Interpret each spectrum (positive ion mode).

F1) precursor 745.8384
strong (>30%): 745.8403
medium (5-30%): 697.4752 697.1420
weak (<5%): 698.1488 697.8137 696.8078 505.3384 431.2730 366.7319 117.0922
Fragments with one fitting formula: 117.0922 C6H13O2+. RT = 639 s

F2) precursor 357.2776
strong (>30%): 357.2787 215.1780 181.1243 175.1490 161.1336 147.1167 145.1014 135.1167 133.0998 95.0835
The ion is C24H37O2+. RT = 323 s

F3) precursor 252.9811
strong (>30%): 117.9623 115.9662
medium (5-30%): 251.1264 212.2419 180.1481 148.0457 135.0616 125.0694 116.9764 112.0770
Unknown. RT = 772 s

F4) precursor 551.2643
strong (>30%): 471.3098 [C27H44NaO5+ (SO3 lost)] 453.2965 [C27H42NaO4+ (H2O4S lost)]
medium (5-30%): 549.3757 472.3128 455.3079 454.2999 413.2339 395.2244 355.2620 277.0878
Tentative composition C27H44NaO8S+. Likely class: Steroids and steroid derivatives. (p = 0.54). RT = 316 s

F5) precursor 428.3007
strong (>30%): 428.3011 [C23H42NO6+ precursor] 355.2614 249.1857 [C16H25O2+] 161.1337 [C12H17+] 159.1151 147.1171 [C11H15+]
medium (5-30%): 231.1766 213.1639 [C16H21+] 135.1158 [C10H15+] 133.1010 [C10H13+]
Tentatively the lipid CAR 16:2;O2 (C23H41NO6, [M+H]+). (p = 0.62). RT = 300 s

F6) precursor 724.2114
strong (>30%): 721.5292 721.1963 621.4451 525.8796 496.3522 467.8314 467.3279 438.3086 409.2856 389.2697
Unknown. RT = 686 s

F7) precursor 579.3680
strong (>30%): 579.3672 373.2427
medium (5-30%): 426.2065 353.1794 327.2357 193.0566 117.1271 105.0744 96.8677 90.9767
Fragments with one fitting formula: 117.1271 C7H17O+. RT = 751 s

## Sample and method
Organism: Mus musculus
Mass spectrometer: maXis
Method: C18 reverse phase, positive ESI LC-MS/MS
Treatment: pHMO in drinking water
Time: day of treatment: d1
Material: feces
Treatment stage: Treatment
Repository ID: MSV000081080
